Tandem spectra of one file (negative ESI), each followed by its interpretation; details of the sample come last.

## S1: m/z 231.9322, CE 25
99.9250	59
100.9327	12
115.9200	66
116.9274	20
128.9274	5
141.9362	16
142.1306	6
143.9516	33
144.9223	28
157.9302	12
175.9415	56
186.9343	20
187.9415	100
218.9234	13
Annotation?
Likely inorganic or metal-containing ion. RT 773 s.

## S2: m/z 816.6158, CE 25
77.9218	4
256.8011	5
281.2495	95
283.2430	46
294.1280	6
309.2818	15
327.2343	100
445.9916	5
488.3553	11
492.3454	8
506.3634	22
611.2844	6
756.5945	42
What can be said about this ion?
Best ion formula, uncertain: C45H87NO9P-. This ion alone may not settle the call. RT 769 s.
Assigned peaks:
281.2495: C18H33O2-
294.1280: C15H21NO3P-
309.2818: C20H37O2-
327.2343: C22H31O2-
506.3634: C26H53NO6P-
756.5945: C43H83NO7P- (C2H4O2 lost)

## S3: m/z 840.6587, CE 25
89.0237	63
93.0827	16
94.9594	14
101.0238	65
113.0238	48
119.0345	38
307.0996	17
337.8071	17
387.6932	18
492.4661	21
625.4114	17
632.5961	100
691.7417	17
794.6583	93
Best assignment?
Best ion formula, uncertain: C48H90NO10-. A better scan would help confirm this. RT 764 s.

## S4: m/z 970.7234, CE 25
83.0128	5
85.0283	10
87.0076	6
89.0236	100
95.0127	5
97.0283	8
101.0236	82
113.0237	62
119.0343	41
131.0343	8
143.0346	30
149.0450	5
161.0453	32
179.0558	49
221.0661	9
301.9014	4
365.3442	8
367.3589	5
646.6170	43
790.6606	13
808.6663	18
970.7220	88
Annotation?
The ion is C54H100NO13-. RT 769 s.

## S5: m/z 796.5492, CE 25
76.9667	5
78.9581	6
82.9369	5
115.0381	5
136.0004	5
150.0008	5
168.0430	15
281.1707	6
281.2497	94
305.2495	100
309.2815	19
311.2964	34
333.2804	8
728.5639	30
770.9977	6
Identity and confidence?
Best ion formula, uncertain: C42H80NNaO9P-. This ion alone may not settle the call. RT 770 s.
Assigned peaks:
115.0381: C3H8NaO3-
281.2497: C18H33O2-
305.2495: C20H33O2-
309.2815: C20H37O2-
311.2964: C20H39O2-
333.2804: C22H37O2-
728.5639: C41H79NO7P- (CHNaO2 lost)

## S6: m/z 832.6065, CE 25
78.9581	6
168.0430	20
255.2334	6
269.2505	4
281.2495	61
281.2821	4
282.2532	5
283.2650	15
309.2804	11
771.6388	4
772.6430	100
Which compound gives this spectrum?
The ion is C45H87NO10P-. Class: Glycerophospholipids. The spectrum may be mixed. RT 759 s.
Assigned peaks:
168.0430: C4H11NO4P-
255.2334: C16H31O2-
281.2495: C18H33O2-
283.2650: C18H35O2-
309.2804: C20H37O2-

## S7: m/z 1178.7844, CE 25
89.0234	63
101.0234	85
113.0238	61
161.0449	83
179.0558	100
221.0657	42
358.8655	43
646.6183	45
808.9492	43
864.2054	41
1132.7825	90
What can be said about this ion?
Best ion formula, uncertain: C61H112NO20-. This ion alone may not settle the call. RT 766 s.

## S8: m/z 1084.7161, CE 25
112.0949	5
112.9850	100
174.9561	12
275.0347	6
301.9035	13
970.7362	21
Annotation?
Probably Hex2Cer 42:2;O2, C54H101NO13, as [M+CF3COO]-. This ion alone may not settle the call. RT 771 s.
Assigned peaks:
112.9850: C2F3O2-

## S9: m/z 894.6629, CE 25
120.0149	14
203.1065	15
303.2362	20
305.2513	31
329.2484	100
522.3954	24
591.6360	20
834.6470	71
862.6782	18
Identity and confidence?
Best ion formula, uncertain: C51H93NO9P-. RT 760 s.

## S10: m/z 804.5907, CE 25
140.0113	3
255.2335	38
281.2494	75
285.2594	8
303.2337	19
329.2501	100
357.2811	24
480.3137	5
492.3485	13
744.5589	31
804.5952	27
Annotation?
C47H83NO7P-; most likely C47H84NO7P as [M-H]-. No structure assigned. Class: Glycerophospholipids. RT 760 s.
Assigned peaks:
255.2335: C16H31O2-
281.2494: C18H33O2-
285.2594: C21H33-
303.2337: C20H31O2-
329.2501: C22H33O2-
357.2811: C24H37O2-
492.3485: C25H51NO6P-
804.5952: C47H83NO7P- (precursor)

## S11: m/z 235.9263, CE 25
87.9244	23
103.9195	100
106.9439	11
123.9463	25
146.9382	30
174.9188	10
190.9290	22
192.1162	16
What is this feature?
Likely inorganic or metal-containing ion. RT 766 s.

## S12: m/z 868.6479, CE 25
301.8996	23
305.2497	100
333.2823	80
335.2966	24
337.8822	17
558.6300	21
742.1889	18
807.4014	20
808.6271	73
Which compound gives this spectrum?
The ion is C49H91NO9P-. Class: Glycerophospholipids. A better scan would help confirm this. RT 770 s.
Assigned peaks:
305.2497: C20H33O2-
335.2966: C22H39O2-
808.6271: C47H87NO7P- (C2H4O2 lost)

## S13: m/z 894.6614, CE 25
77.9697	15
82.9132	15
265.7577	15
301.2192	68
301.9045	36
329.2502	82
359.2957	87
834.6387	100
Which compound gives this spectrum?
Best ion formula, uncertain: C51H93NO9P-. Class: Glycerophospholipids. A better scan would help confirm this. RT 768 s.
Assigned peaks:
301.2192: C20H29O2-
329.2502: C22H33O2-
359.2957: C24H39O2-
834.6387: C49H89NO7P- (C2H4O2 lost)

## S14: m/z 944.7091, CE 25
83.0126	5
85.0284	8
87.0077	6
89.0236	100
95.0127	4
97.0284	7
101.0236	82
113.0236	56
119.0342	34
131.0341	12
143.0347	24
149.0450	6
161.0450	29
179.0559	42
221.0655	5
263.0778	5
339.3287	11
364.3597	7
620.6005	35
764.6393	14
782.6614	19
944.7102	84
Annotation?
The ion is C52H98NO13-. RT 759 s.

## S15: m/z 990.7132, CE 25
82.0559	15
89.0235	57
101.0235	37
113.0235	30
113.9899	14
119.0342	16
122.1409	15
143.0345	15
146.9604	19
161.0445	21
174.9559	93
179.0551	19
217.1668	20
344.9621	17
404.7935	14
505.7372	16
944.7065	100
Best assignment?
The ion is C53H100NO15-. RT 772 s.

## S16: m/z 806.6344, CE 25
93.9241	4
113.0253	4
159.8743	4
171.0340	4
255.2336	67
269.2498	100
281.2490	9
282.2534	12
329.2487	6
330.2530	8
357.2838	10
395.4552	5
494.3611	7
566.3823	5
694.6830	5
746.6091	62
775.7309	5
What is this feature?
Tentatively the lipid PC O-35:0 (C43H88NO7P, [M+HCOO]-). RT 762 s.
Assigned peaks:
113.0253: C5H5O3-
255.2336: C16H31O2-
269.2498: C17H33O2-
281.2490: C18H33O2-
329.2487: C22H33O2-
746.6091: C42H85NO7P- (C2H4O2 lost)

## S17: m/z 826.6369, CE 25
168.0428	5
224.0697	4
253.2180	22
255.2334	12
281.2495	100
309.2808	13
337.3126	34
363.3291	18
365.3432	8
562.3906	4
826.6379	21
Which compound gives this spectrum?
Best ion formula, uncertain: C47H89NO8P-. Class: Glycerophospholipids. RT 764 s.
Assigned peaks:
168.0428: C4H11NO4P-
253.2180: C16H29O2-
255.2334: C16H31O2-
281.2495: C18H33O2-
309.2808: C20H37O2-
337.3126: C22H41O2-
365.3432: C24H45O2-
562.3906: C29H57NO7P-
826.6379: C47H89NO8P- (precursor)

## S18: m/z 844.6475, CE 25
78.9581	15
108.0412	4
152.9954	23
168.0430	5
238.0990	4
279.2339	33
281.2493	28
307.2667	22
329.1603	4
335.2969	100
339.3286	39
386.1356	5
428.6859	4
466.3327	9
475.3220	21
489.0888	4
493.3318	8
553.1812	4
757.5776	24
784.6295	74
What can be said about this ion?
Tentatively the lipid PC O-38:2 (C46H90NO7P, [M+HCOO]-). RT 764 s.
Assigned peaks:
152.9954: C3H6O5P-
168.0430: C4H11NO4P-
279.2339: C18H31O2-
281.2493: C18H33O2-
335.2969: C22H39O2-
339.3286: C22H43O2-
466.3327: C23H49NO6P-
475.3220: C25H48O6P-
493.3318: C25H50O7P-
757.5776: C43H82O8P- (C4H9NO lost)

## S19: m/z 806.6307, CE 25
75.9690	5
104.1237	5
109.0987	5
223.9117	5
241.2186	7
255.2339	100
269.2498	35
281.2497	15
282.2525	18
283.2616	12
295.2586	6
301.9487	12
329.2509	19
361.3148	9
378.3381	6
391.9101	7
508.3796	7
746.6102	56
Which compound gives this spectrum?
Tentatively the lipid PC O-35:0 (C43H88NO7P, [M+HCOO]-). A better scan would help confirm this. RT 773 s.
Assigned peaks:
241.2186: C15H29O2-
255.2339: C16H31O2-
269.2498: C17H33O2-
281.2497: C18H33O2-
378.3381: C24H44NO2-
508.3796: C26H55NO6P-
746.6102: C42H85NO7P- (C2H4O2 lost)

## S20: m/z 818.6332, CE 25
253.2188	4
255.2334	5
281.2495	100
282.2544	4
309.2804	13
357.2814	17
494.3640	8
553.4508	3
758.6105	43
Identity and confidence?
Tentatively the lipid PC O-36:1 (C44H88NO7P, [M+HCOO]-). RT 765 s.
Assigned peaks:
255.2334: C16H31O2-
281.2495: C18H33O2-
309.2804: C20H37O2-
357.2814: C24H37O2-
494.3640: C25H53NO6P-
758.6105: C43H85NO7P- (C2H4O2 lost)

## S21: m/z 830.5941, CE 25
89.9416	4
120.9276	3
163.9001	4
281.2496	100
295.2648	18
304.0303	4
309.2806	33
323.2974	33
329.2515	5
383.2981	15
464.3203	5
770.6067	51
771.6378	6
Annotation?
Best ion formula, uncertain: C45H85NO10P-. Class: Glycerophospholipids. The spectrum may be mixed. RT 760 s.
Assigned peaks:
281.2496: C18H33O2-
295.2648: C19H35O2-
309.2806: C20H37O2-
323.2974: C21H39O2-

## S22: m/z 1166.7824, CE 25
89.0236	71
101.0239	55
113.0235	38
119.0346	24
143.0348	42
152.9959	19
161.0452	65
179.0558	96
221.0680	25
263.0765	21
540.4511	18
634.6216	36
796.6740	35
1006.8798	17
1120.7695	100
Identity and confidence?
Best ion formula, uncertain: C60H112NO20-. This ion alone may not settle the call. RT 773 s.

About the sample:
Species: Homo sapiens
Instrument: ABI Sciex 6600 TripleTOF
Preparation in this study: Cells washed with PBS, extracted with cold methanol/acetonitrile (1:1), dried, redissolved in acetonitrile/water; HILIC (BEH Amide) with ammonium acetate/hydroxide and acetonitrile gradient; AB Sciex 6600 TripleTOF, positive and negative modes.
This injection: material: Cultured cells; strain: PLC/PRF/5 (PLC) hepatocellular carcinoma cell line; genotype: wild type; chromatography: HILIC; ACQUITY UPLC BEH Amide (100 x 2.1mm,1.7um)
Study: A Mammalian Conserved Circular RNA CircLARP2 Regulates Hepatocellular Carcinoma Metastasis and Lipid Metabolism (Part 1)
